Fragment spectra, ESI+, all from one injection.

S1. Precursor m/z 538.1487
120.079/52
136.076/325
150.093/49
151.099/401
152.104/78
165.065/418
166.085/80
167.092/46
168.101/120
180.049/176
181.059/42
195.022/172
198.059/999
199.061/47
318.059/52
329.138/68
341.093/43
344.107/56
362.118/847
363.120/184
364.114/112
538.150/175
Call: Best ion formula, uncertain: C23H28N3O10S+. Estimated probability 0.58. Observed at 157 s.

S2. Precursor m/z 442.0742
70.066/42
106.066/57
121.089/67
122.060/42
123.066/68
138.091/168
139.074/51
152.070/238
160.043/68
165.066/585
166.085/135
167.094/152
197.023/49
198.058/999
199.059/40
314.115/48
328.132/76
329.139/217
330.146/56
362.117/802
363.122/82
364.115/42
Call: Ranked ion formulas (unconfirmed): C17H20N3O7S2+, score 0.36. Neutral losses: SO3 to 362.117. By mass alone: 138.091 C8H12NO+, 123.066 C5H7N4+, 106.066 C7H8N+. Observed at 173 s.

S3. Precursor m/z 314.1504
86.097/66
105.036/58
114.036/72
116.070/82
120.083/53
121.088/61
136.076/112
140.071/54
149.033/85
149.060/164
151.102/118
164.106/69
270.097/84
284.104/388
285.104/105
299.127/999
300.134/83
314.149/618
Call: By mass alone: 136.076 C8H10NO+, 116.070 C5H10NO2+, 86.097 C5H12N+. Observed at 181 s.

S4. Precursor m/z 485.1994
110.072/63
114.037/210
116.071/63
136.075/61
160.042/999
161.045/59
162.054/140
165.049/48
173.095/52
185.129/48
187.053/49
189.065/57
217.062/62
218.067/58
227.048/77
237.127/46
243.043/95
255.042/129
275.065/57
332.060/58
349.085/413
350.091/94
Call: Best ion formula, uncertain: C21H34NaO11+. A better scan would help confirm this. Much of the strong signal is not assigned to this ion. Observed at 186 s.

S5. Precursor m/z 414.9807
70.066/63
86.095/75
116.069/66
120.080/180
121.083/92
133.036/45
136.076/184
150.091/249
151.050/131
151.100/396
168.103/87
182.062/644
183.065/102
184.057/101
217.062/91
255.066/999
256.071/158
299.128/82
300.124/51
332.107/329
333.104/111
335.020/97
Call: By mass alone: 136.076 C8H10NO+, 70.066 C4H8N+. Observed at 186 s.

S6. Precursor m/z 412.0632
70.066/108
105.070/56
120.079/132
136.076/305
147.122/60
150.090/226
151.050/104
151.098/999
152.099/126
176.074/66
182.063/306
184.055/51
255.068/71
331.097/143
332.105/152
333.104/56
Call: Assigned ions: 332.105 C16H18N3O3S+, 182.063 C9H12NOS+, 136.076 C8H10NO+. Likely formula C16H17N3O6S2 ([M+H]+, ion C16H18N3O6S2+). Estimated probability 0.75. Observed at 204 s.

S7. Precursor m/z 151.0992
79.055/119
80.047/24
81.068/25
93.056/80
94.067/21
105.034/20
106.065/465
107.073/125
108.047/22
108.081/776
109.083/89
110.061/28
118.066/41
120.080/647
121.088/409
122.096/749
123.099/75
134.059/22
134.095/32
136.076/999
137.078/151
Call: Neutral losses: CH2O to 121.088. By mass alone: 136.076 C8H10NO+, 122.096 C8H12N+, 108.081 C7H10N+. Observed at 229 s.

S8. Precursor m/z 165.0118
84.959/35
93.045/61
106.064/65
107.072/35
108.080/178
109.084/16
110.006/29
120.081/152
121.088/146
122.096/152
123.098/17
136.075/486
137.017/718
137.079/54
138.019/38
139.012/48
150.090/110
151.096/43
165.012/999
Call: Neutral losses: CO to 137.017. By mass alone: 93.045 C5H5N2+. Observed at 231 s.

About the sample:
Species: Acinonyx jubatus
Instrument: maXis
Material: feces
Health: healthy
Treatment: Special Beef diet
Dataset: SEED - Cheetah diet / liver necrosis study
Tags: cheetah, liver, diet, food, fecal
